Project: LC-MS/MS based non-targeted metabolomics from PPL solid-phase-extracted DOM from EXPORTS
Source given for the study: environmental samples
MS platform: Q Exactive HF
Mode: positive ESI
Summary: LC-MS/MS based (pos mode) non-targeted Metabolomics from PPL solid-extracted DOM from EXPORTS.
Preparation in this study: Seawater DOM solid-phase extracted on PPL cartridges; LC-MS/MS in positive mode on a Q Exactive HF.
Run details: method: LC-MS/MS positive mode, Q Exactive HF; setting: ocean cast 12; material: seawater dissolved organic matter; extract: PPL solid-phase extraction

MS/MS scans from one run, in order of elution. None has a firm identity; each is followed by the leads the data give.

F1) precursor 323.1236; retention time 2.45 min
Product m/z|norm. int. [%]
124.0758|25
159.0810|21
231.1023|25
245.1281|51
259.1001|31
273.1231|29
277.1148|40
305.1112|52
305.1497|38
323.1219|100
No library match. No confident formula. Low-mass fragments fit 124.0758 C7H10NO+.

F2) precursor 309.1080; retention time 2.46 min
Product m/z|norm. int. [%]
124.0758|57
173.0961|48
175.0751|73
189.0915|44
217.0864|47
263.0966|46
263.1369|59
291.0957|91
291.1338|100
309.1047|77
Likely formula C14H16N2O6 ([M+H]+, ion C14H17N2O6+). This scan alone may not settle the call. (p = 0.72).
Peaks:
124.0758: C7H10NO+
173.0961: C12H13O+
175.0751: C11H11O2+
189.0915: C12H13O2+
217.0864: C13H13O3+ (CH4N2O3 lost)

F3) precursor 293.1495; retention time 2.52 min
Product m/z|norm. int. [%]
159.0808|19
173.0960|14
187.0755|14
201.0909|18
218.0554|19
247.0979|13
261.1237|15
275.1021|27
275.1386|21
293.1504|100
Tentative composition C15H21N2O4+. This scan alone may not settle the call. (p = 0.87).
Peaks:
159.0808: C11H11O+
173.0960: C12H13O+
187.0755: C12H11O2+
201.0909: C13H13O2+ (C2H8N2O2 lost)
247.0979: C14H15O4+ (CH6N2 lost)
261.1237: C14H17N2O3+ (CH4O lost)
293.1504: C15H21N2O4+ (precursor)

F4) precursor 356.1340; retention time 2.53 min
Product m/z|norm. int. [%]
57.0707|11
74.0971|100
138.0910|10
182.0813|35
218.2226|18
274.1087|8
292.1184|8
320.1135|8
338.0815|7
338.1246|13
Tentative composition C16H22NO8+. (p = 0.83).
Peaks:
57.0707: C4H9+
74.0971: C4H12N+
138.0910: C8H12NO+
182.0813: C9H12NO3+
274.1087: C15H16NO4+ (CH6O4 lost)
292.1184: C15H18NO5+ (CH2O2 + H2O lost)
320.1135: C16H18NO6+ (2 H2O lost)
338.1246: C16H20NO7+ (H2O lost)

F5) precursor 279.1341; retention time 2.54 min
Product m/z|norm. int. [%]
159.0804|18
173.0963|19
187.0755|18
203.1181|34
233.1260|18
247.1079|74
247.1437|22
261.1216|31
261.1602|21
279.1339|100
Tentative composition C14H19N2O4+. (p = 0.79).
Peaks:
159.0804: C11H11O+
173.0963: C12H13O+
187.0755: C12H11O2+ (C2H8N2O2 lost)
203.1181: C12H15N2O+ (C2H4O3 lost)
247.1079: C13H15N2O3+ (CH4O lost)
279.1339: C14H19N2O4+ (precursor)

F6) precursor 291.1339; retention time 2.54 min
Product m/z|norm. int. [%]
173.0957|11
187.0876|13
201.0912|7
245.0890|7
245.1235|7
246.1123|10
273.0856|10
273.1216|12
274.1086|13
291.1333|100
Tentative composition C15H19N2O4+. (p = 0.84).
Peaks:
187.0876: C11H11N2O+
201.0912: C13H13O2+ (C2H6N2O2 lost)
274.1086: C15H16NO4+ (NH3 lost)
291.1333: C15H19N2O4+ (precursor)

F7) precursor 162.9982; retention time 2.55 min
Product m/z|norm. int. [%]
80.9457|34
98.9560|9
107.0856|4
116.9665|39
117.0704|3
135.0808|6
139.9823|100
Likely inorganic or metal-containing ion. This scan alone may not settle the call. (p = 0.78)

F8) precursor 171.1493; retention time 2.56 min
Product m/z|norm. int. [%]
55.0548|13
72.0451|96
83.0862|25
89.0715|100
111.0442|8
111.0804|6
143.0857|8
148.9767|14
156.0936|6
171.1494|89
Likely formula C9H18N2O ([M+H]+, ion C9H19N2O+). (p = 0.87).
Chance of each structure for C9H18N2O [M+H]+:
3-Cyclohexyl-1,1-dimethylurea, CN(C)C(=O)NC1CCCCC1: 0.14
not listed: 0.86
Peaks:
55.0548: C4H7+
72.0451: C3H6NO+ (C6H13N lost)
83.0862: C6H11+ (C3H8N2O lost)
89.0715: C3H9N2O+ (C6H10 lost)
111.0804: C7H11O+ (C2H8N2 lost)
171.1494: C9H19N2O+ (precursor)

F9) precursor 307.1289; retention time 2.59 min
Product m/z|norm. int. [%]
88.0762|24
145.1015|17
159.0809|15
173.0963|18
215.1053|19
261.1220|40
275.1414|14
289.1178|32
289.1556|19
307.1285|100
Tentative composition C15H19N2O5+. (p = 0.60).
Chance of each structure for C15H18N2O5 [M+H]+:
COc1ccc(CCN2C(=O)NC(CCC(=O)O)C2=O)cc1: 0.19
not listed: 0.81
Peaks:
88.0762: C4H10NO+
145.1015: C11H13+
159.0809: C11H11O+
173.0963: C12H13O+
307.1285: C15H19N2O5+ (precursor)

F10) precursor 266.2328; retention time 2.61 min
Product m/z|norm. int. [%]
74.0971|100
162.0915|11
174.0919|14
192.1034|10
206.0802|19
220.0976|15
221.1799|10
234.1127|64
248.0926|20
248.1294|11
Tentative composition C13H32NO4+. This spectrum alone may not be enough to confirm it.

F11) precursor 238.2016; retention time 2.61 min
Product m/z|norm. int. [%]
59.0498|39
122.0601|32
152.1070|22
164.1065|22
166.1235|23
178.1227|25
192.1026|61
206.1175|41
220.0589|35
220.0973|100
Tentative composition C11H28NO4+. This spectrum alone may not be enough to confirm it.

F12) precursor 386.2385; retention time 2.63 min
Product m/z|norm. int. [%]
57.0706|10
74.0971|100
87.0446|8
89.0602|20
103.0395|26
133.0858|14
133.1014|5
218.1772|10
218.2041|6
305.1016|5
Tentative composition C16H36NO9+. (p = 0.84).
Peaks:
57.0706: C4H9+
87.0446: C4H7O2+
89.0602: C4H9O2+
103.0395: C4H7O3+
133.0858: C6H13O3+
133.1014: C10H13+

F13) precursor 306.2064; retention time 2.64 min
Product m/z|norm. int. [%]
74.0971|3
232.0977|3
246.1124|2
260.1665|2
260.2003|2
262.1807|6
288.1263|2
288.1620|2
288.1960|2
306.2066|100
Ion formula C18H28NO3+; adduct and structure open.

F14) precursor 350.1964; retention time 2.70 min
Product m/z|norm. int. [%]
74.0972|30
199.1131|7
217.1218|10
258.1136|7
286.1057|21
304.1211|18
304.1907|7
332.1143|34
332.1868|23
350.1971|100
Tentative composition C19H28NO5+.

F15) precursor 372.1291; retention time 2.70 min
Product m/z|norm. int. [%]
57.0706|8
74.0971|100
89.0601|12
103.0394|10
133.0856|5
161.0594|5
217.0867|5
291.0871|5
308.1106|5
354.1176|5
Ion formula C16H22NO9+; adduct and structure open. This scan alone may not settle the call. (p = 0.92).
Peaks:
57.0706: C4H9+
89.0601: C4H9O2+
103.0394: C4H7O3+
133.0856: C6H13O3+
161.0594: C10H9O2+
217.0867: C13H13O3+
291.0871: C15H15O6+ (CH7NO3 lost)
